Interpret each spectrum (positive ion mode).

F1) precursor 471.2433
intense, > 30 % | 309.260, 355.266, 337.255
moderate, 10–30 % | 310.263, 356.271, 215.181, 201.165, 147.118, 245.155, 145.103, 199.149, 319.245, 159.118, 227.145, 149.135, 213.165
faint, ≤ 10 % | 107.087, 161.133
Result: Ion C24H39O7S+, likely [M+H]+ of C24H38O7S; structure open. Likely class: Steroids and steroid derivatives. (p = 0.85). Eluted at 320 s.
Possible structures for C24H38O7S [M+H]+ (probability): CC(CCC(=O)O)C1CCC2C3CCC4CC(OS(=O)(=O)O)CCC4(C)C3CC(=O)C12C (in silico) (13%); other (87%)
Peaks: 107.087: C8H11+; 145.103: C11H13+; 147.118: C11H15+; 159.118: C12H15+; 161.133: C12H17+; 199.149: C15H19+; 355.266: C21H39O2S+

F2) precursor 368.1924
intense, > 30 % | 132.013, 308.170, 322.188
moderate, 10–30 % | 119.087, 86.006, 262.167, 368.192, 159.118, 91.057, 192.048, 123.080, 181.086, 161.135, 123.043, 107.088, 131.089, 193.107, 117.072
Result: Ion C19H30NO4S+, likely [M+H]+ of C19H29NO4S; structure open. A better scan would help confirm this. (p = 0.84). Eluted at 321 s.
Peaks: 86.006: C3H4NS+; 91.057: C4H11S+; 117.072: C6H13S+; 119.087: C9H11+; 131.089: C7H15S+; 132.013: C4H6NO2S+; 159.118: C12H15+; 161.135: C9H21S+; 192.048: C10H10NOS+; 193.107: C12H17S+; 308.170: C17H26NO2S+ (loss of C2H4O2); 368.192: C19H30NO4S+ precursor

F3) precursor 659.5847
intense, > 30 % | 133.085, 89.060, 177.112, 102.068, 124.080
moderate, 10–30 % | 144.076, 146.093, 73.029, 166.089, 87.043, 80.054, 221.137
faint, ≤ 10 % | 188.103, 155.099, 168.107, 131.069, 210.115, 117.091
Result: Low-mass fragments fit 89.060 C4H9O2+, 87.043 C4H7O2+, 73.029 C3H5O2+. Commonly read as 89.060 (polyethylene glycol unit), though other structures fit. Eluted at 325 s.

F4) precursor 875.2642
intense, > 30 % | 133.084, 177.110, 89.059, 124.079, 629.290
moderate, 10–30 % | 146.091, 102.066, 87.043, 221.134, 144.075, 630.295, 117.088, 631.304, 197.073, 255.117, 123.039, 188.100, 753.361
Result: Low-mass fragments fit 89.059 C4H9O2+, 87.043 C4H7O2+. Commonly read as 89.059 (polyethylene glycol unit), though other structures fit. Eluted at 328 s.

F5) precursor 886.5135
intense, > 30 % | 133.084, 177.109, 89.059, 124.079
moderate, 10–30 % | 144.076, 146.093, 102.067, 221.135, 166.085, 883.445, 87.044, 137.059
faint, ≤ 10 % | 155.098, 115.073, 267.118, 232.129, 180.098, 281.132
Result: Low-mass fragments fit 89.059 C4H9O2+, 87.044 C4H7O2+. Commonly read as 89.059 (polyethylene glycol unit), though other structures fit. Eluted at 328 s.

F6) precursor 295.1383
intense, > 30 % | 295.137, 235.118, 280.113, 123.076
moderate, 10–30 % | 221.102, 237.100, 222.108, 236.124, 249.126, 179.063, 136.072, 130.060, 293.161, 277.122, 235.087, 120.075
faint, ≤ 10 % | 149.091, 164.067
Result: Losses from the precursor: C2H4O2 to 235.118. Eluted at 333 s.

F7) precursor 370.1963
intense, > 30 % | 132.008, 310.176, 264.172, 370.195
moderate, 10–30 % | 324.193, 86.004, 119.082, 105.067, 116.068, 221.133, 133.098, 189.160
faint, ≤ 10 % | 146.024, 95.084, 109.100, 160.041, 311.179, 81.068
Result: Losses from the precursor: CH2O2 to 324.193, C2H4O2 to 310.176. Eluted at 342 s.

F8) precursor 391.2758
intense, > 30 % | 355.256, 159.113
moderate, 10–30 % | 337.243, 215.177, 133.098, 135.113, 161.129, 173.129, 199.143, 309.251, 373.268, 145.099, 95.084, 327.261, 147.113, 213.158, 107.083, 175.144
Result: Losses from the precursor: H2O to 373.268, 2 H2O to 355.256, 3 H2O to 337.243, CH2O2 + H2O to 327.261. Eluted at 357 s.

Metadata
Organism: Homo sapiens
Acquired on: maXis
Preparation in this study: Dry fecal swabs extracted with 90% ethanol, resuspended in 50% methanol; internal standards sulfonamides; C18 reverse-phase UHPLC, Bruker maXis Impact HD, positive ESI.
Run details: extract: 90% ethanol, resuspended in 50% methanol; method: C18 RP-UHPLC, positive ESI, Bruker maXis Impact HD; material: feces (swab extract)
Dataset: feeding study
